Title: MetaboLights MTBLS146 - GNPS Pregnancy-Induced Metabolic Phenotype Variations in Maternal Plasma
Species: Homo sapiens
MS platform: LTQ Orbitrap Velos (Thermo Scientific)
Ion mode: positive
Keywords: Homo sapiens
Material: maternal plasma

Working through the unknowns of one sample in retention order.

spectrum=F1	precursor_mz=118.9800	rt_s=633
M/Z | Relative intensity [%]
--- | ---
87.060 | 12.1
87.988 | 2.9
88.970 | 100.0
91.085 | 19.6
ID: Reads as inorganic or metal-containing ion. A better scan would help confirm this. (p = 0.78)

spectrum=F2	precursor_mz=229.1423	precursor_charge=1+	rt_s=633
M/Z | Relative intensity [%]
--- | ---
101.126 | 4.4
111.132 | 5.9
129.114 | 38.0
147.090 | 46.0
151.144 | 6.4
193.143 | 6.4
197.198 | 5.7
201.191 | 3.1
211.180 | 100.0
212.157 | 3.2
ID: Ion formula probably C12H21O4+. A better scan would help confirm this. Some main peaks are unassigned, so the spectrum may be mixed.

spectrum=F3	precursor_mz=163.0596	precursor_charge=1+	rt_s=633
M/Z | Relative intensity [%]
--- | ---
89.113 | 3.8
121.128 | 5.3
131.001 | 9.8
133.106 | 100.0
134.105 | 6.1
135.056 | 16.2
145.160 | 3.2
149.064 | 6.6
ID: Ion formula probably C6H11O5+. A better scan would help confirm this. Some main peaks are unassigned, so the spectrum may be mixed.

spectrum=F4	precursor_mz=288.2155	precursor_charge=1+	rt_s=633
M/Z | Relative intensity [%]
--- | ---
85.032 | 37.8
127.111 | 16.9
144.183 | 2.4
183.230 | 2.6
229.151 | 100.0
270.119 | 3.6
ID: Composition C15H30NO4+; not identified further. Some main peaks are unassigned, so the spectrum may be mixed.

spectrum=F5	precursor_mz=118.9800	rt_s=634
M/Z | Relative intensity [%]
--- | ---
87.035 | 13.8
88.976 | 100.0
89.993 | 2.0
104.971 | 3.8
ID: Reads as inorganic or metal-containing ion. A better scan would help confirm this. (p = 0.78)

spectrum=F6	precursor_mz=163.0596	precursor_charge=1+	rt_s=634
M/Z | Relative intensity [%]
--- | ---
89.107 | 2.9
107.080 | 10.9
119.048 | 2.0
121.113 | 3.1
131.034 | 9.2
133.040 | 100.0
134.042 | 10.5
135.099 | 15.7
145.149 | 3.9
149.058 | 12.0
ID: Ion formula probably C6H11O5+. A better scan would help confirm this. Some main peaks are unassigned, so the spectrum may be mixed.

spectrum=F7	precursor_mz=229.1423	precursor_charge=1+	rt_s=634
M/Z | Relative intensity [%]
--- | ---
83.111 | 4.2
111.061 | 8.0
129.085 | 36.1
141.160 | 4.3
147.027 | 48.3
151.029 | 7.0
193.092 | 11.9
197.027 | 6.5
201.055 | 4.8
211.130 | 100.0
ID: Ion formula probably C12H21O4+. A better scan would help confirm this.

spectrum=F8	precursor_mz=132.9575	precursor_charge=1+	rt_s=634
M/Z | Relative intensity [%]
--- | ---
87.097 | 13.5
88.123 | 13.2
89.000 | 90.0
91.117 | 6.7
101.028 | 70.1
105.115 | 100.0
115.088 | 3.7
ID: Reads as inorganic or metal-containing ion. A better scan would help confirm this. (p = 0.78)

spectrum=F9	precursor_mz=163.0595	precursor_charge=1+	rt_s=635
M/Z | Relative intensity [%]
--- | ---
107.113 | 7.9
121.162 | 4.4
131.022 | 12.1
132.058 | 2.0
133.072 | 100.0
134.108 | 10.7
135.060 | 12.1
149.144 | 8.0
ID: Ion formula probably C6H11O5+. A better scan would help confirm this. Some main peaks are unassigned, so the spectrum may be mixed.

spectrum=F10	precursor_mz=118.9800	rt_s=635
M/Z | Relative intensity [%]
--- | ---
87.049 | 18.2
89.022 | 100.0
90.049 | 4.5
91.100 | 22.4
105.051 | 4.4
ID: Reads as inorganic or metal-containing ion. A better scan would help confirm this. (p = 0.78)

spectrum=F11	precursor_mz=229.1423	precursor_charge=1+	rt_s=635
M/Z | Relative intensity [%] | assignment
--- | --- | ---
111.086 | 5.8 | 
129.063 | 34.7 | 
141.123 | 4.7 | 
147.104 | 42.4 | 
151.079 | 5.5 | 
193.145 | 15.1 | 
197.114 | 5.7 | 
201.183 | 3.8 | 
211.131 | 100.0 | C12H19O3+ loss of H2O
212.158 | 4.0 | 
ID: Ion formula probably C12H21O4+. A better scan would help confirm this. (p = 0.75)

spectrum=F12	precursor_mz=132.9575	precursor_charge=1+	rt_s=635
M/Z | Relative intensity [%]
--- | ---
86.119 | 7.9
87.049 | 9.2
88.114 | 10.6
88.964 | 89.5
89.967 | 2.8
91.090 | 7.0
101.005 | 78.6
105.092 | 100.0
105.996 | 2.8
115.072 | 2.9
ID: Reads as inorganic or metal-containing ion. A better scan would help confirm this. (p = 0.67)

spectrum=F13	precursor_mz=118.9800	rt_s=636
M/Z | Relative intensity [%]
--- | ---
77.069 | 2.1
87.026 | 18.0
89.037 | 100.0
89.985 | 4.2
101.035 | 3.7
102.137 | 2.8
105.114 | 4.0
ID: Reads as inorganic or metal-containing ion. A better scan would help confirm this. (p = 0.78)

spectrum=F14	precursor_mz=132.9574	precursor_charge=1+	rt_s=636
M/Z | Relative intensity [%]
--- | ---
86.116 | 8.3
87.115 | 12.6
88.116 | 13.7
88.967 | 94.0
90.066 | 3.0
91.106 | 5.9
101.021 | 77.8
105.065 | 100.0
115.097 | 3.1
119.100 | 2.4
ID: Reads as inorganic or metal-containing ion. A better scan would help confirm this. (p = 0.70)

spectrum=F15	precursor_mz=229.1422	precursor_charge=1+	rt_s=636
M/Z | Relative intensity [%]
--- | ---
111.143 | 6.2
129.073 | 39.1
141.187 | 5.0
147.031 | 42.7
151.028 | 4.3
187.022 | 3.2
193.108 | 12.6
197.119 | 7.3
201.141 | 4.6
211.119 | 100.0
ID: Composition C12H21O4+; not identified further. A better scan would help confirm this. Some main peaks are unassigned, so the spectrum may be mixed.

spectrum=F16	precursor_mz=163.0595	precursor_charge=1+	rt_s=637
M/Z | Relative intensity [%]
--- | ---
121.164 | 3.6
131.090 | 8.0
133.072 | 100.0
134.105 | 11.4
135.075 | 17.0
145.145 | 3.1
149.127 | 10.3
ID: Ion formula probably C6H11O5+. A better scan would help confirm this. Some main peaks are unassigned, so the spectrum may be mixed.

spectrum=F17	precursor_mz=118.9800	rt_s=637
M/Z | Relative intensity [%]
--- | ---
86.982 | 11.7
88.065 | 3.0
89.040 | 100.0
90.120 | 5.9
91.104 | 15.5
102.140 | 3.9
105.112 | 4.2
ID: Reads as inorganic or metal-containing ion. A better scan would help confirm this. (p = 0.78)

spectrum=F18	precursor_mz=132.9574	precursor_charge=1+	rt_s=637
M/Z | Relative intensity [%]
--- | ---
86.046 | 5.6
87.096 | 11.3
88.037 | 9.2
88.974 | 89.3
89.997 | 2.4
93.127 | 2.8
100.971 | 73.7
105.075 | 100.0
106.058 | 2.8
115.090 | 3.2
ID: Reads as inorganic or metal-containing ion. (p = 0.80)

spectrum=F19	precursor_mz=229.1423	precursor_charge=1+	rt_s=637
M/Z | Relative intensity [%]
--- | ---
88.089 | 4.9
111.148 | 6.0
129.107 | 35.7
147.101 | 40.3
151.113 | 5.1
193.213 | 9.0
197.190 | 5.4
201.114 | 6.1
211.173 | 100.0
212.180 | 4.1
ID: Ion formula probably C12H21O4+. A better scan would help confirm this. Some main peaks are unassigned, so the spectrum may be mixed.

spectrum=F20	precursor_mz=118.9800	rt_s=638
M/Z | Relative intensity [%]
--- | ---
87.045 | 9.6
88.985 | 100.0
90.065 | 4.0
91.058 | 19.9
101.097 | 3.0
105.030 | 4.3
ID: Reads as inorganic or metal-containing ion. A better scan would help confirm this. (p = 0.78)

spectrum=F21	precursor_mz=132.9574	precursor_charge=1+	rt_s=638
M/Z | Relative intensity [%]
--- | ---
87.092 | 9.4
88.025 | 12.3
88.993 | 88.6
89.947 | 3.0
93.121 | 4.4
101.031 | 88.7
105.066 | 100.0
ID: Reads as inorganic or metal-containing ion. A better scan would help confirm this. (p = 0.78)

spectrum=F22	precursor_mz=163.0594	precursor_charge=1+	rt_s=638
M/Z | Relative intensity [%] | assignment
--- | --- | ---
107.108 | 6.1 | 
121.141 | 2.7 | 
131.024 | 10.0 | 
133.050 | 100.0 | C5H9O4+ loss of CH2O
134.148 | 9.6 | 
135.045 | 10.9 | 
145.072 | 5.5 | 
149.060 | 9.0 | 
ID: Ion formula probably C6H11O5+. A better scan would help confirm this. (p = 0.77)

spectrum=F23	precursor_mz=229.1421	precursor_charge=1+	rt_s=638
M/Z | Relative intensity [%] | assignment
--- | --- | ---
111.087 | 6.9 | 
129.079 | 39.6 | 
147.082 | 48.1 | 
151.030 | 3.8 | 
173.187 | 3.3 | 
185.151 | 4.4 | 
187.153 | 3.9 | 
193.209 | 12.0 | 
201.173 | 7.4 | 
211.133 | 100.0 | C12H19O3+ loss of H2O
ID: Ion formula probably C12H21O4+. A better scan would help confirm this. (p = 0.82)

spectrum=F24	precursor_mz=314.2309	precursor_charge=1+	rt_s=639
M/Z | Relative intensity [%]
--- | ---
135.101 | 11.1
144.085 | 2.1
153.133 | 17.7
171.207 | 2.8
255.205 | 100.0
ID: Ion formula probably C17H32NO4+. A better scan would help confirm this. Some main peaks are unassigned, so the spectrum may be mixed.

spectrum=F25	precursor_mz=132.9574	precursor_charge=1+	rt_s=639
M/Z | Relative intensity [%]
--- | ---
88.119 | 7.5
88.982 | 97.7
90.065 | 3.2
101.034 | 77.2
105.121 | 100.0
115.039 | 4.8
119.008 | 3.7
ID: Reads as inorganic or metal-containing ion. A better scan would help confirm this. (p = 0.64)

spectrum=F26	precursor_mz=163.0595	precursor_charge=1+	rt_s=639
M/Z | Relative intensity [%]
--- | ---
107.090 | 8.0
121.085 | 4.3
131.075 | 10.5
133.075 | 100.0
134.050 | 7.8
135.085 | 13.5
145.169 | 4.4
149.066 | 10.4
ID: Ion formula probably C6H11O5+. A better scan would help confirm this. Some main peaks are unassigned, so the spectrum may be mixed.

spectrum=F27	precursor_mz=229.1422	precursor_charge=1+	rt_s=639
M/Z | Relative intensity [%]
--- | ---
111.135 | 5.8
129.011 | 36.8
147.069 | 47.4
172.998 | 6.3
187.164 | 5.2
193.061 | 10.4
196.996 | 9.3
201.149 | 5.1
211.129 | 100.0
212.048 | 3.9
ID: Ion formula probably C12H21O4+. A better scan would help confirm this.

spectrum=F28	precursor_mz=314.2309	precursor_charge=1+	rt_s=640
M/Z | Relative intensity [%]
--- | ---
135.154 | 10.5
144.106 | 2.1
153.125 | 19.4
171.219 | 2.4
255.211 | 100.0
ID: Ion formula probably C17H32NO4+. A better scan would help confirm this. Some main peaks are unassigned, so the spectrum may be mixed.

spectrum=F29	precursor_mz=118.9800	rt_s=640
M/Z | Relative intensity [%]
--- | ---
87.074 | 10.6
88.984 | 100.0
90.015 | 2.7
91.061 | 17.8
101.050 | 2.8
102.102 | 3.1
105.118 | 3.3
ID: Reads as inorganic or metal-containing ion. A better scan would help confirm this. (p = 0.78)

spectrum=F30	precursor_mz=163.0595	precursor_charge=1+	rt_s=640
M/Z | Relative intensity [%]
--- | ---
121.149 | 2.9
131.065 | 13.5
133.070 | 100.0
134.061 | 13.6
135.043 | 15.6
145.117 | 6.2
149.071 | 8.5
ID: Ion formula probably C6H11O5+. A better scan would help confirm this. Some main peaks are unassigned, so the spectrum may be mixed.
